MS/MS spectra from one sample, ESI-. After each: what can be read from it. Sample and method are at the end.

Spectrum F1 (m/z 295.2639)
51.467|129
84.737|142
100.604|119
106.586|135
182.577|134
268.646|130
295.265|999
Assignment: Best ion formula, uncertain: C19H35O2-. This scan alone may not settle the call. The spectrum may be mixed. RT 8.9 min. CE 30.

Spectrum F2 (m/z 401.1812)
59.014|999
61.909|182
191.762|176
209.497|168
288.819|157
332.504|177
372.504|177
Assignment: Best ion formula, uncertain: C19H29O9-. Much of the strong signal is not assigned to this ion. The spectrum may be mixed. RT 8.9 min. CE 30.

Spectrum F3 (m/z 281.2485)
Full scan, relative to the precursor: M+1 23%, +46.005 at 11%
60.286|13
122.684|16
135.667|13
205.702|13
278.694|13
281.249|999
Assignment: Best ion formula, uncertain: C18H33O2-. This scan alone may not settle the call. RT 8.9 min. CE 30.

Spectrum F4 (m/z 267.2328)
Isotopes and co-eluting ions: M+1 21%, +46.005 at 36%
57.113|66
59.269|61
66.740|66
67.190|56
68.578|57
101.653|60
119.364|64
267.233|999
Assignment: Best ion formula, uncertain: C17H31O2-. This scan alone may not settle the call. RT 8.9 min. CE 30.

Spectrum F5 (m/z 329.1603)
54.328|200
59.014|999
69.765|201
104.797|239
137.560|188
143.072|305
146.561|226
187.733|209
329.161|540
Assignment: Best ion formula, uncertain: C16H25O7-. This scan alone may not settle the call. Estimated probability 0.90. The spectrum may be mixed. RT 8.9 min. CE 30.

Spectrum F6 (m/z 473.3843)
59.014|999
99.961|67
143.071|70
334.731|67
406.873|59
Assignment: Fragment formulas: 143.071 C7H11O3-, 59.014 C2H3O2-. Best ion formula, uncertain: C27H53O6-. Estimated probability 0.71. The spectrum may be mixed. RT 8.9 min. CE 30.

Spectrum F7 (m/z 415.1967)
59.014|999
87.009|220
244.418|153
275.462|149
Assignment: Main product ions: 87.009 C3H3O3-, 59.014 C2H3O2-. The ion is C20H31O9-. Estimated probability 0.96. The spectrum may be mixed. RT 8.9 min. CE 30.

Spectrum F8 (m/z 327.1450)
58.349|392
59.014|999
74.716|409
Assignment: Best ion formula, uncertain: C16H23O7-. This scan alone may not settle the call. Estimated probability 0.88. The spectrum may be mixed. RT 8.9 min. CE 30.

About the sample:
Sample origin: Caenorhabditis elegans
Mass spectrometer: Thermo Orbitrap ID-X Tribrid
Study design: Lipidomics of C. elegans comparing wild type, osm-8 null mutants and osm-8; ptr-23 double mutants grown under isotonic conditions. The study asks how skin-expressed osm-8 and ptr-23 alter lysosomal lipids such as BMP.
Time: day 1 adult
Medium: NGM plates with OP50, 51 mM NaCl
Method: negative mode lipidomics, C18
Material: whole worms (day 1 adults)
Genotype: wild type
Project: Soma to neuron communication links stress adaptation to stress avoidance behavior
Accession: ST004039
